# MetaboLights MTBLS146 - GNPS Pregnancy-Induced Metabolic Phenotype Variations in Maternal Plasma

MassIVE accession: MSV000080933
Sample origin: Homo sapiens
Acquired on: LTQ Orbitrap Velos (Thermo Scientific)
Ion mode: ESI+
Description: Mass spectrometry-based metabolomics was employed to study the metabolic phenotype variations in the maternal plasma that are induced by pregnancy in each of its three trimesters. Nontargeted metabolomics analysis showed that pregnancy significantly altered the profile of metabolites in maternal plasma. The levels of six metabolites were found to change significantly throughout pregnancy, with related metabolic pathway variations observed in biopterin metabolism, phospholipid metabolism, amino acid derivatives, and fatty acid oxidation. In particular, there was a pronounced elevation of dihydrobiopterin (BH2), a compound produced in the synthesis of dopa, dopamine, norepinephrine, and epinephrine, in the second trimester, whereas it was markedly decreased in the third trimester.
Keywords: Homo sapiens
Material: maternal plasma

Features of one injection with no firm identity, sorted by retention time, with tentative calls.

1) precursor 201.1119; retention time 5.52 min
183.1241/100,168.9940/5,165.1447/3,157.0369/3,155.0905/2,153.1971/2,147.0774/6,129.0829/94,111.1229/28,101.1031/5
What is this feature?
Best ion formula, uncertain: C10H17O4+. This scan alone may not settle the call. Much of the strong signal is not assigned to this ion.

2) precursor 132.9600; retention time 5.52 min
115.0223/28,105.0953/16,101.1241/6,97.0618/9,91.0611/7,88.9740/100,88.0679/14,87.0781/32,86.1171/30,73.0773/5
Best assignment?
Reads as inorganic or metal-containing ion. This scan alone may not settle the call. Confidence 0.78.

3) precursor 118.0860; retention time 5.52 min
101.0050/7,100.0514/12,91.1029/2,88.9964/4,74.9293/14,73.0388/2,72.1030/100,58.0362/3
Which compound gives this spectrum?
Best ion formula, uncertain: C5H12NO2+. Much of the strong signal is not assigned to this ion.

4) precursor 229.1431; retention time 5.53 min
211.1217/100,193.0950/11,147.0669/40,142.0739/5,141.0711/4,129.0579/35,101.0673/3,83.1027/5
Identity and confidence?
Ion formula C12H21O4+; adduct and structure open. This scan alone may not settle the call. Much of the strong signal is not assigned to this ion.

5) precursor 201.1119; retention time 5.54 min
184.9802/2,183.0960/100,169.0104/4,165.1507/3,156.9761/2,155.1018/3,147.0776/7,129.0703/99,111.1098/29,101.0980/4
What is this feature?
Best ion formula, uncertain: C10H17O4+. This scan alone may not settle the call. Much of the strong signal is not assigned to this ion.

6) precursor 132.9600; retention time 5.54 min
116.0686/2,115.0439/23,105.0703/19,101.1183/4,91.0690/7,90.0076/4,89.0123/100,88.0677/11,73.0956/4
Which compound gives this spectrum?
Reads as inorganic or metal-containing ion. This scan alone may not settle the call. Confidence 0.78.

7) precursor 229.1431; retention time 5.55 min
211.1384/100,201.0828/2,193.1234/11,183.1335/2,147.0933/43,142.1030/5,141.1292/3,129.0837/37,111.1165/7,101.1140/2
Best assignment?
Best ion formula, uncertain: C12H21O4+. Much of the strong signal is not assigned to this ion.

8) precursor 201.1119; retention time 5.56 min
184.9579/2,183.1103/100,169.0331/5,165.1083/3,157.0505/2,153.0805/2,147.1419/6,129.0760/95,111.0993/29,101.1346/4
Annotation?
Best ion formula, uncertain: C10H17O4+. This scan alone may not settle the call. Much of the strong signal is not assigned to this ion.

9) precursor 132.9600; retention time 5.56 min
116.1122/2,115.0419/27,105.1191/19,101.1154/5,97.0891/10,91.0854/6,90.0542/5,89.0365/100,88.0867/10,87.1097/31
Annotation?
Reads as inorganic or metal-containing ion. This scan alone may not settle the call. Confidence 0.78.

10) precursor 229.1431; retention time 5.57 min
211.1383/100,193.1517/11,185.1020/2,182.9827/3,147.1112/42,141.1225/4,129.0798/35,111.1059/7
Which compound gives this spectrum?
Best ion formula, uncertain: C12H21O4+. This scan alone may not settle the call. Much of the strong signal is not assigned to this ion.

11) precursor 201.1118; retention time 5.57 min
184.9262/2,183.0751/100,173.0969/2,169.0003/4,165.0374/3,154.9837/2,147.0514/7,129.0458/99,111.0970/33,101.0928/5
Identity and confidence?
Best ion formula, uncertain: C10H17O4+. This scan alone may not settle the call. Much of the strong signal is not assigned to this ion.

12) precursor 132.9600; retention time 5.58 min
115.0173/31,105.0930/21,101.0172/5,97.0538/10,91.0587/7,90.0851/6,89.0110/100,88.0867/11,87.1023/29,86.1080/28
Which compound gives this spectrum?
Reads as inorganic or metal-containing ion. This scan alone may not settle the call. Confidence 0.78.

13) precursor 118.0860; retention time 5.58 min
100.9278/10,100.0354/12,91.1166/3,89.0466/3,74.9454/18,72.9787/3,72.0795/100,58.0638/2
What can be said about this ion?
Best ion formula, uncertain: C5H12NO2+. Confidence 0.82.
Assigned peaks: 72.0795: C4H10N+ loss of CH2O2

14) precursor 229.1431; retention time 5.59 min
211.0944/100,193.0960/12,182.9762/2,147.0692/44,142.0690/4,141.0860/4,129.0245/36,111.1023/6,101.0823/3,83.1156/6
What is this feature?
Ion formula C12H21O4+; adduct and structure open. This scan alone may not settle the call. Much of the strong signal is not assigned to this ion.

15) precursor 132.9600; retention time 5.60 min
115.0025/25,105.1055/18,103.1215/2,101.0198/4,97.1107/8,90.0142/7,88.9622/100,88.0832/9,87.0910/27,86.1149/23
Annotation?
Reads as inorganic or metal-containing ion. This scan alone may not settle the call. Confidence 0.78.

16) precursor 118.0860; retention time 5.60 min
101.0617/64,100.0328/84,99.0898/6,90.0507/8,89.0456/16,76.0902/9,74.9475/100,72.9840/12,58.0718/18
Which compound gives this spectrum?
Best ion formula, uncertain: C5H12NO2+. Much of the strong signal is not assigned to this ion.

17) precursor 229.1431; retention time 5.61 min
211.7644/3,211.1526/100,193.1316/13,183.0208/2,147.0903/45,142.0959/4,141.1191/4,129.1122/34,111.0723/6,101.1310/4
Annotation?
Best ion formula, uncertain: C12H21O4+. This scan alone may not settle the call. Much of the strong signal is not assigned to this ion.

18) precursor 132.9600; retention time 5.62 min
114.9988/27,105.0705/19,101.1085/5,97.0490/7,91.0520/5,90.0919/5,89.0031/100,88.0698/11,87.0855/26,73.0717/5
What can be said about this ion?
Reads as inorganic or metal-containing ion. This scan alone may not settle the call. Confidence 0.78.

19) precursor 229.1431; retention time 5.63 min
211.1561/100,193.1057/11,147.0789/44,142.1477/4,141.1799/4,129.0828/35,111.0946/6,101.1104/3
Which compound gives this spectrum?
Best ion formula, uncertain: C12H21O4+. This scan alone may not settle the call. Much of the strong signal is not assigned to this ion.

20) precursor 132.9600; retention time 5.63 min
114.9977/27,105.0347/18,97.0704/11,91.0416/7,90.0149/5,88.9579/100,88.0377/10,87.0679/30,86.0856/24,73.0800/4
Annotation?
Reads as inorganic or metal-containing ion. This scan alone may not settle the call. Confidence 0.78.

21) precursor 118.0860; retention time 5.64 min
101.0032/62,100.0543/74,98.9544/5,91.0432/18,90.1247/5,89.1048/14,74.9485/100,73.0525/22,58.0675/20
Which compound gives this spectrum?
Best ion formula, uncertain: C5H12NO2+. Much of the strong signal is not assigned to this ion.

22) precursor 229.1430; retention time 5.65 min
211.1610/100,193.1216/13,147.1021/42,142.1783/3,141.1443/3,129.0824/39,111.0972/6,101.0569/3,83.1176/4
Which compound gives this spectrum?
Best ion formula, uncertain: C12H21O4+. This scan alone may not settle the call. Much of the strong signal is not assigned to this ion.

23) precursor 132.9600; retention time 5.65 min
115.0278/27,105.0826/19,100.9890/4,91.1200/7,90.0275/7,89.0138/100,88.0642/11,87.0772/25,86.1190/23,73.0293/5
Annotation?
Reads as inorganic or metal-containing ion. This scan alone may not settle the call. Confidence 0.78.

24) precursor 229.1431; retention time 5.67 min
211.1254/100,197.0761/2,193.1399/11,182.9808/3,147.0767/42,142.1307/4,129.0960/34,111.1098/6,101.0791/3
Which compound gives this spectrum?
Best ion formula, uncertain: C12H21O4+. This scan alone may not settle the call. Much of the strong signal is not assigned to this ion.

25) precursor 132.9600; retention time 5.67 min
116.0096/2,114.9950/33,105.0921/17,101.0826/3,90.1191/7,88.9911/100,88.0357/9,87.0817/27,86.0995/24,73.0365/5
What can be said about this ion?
Reads as inorganic or metal-containing ion. This scan alone may not settle the call. Confidence 0.78.

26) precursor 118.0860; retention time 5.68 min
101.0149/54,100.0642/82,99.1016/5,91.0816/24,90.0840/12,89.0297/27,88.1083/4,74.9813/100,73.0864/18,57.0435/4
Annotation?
Best ion formula, uncertain: C5H12NO2+. Much of the strong signal is not assigned to this ion.

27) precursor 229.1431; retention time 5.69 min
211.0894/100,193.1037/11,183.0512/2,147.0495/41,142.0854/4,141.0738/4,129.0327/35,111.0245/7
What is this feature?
Best ion formula, uncertain: C12H21O4+. This scan alone may not settle the call. Much of the strong signal is not assigned to this ion.

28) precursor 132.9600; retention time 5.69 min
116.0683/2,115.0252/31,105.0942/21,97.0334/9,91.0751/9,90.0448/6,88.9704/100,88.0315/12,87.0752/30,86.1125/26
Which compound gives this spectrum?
Reads as inorganic or metal-containing ion. This scan alone may not settle the call. Confidence 0.78.

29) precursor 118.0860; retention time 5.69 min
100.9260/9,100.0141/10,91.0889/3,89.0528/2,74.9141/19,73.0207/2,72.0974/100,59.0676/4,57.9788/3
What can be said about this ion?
Ion formula C5H12NO2+; adduct and structure open. This scan alone may not settle the call. Much of the strong signal is not assigned to this ion.

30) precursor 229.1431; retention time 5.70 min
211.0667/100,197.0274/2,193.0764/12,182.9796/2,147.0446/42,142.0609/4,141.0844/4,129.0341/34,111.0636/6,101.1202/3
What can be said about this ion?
Best ion formula, uncertain: C12H21O4+. This scan alone may not settle the call. Much of the strong signal is not assigned to this ion.
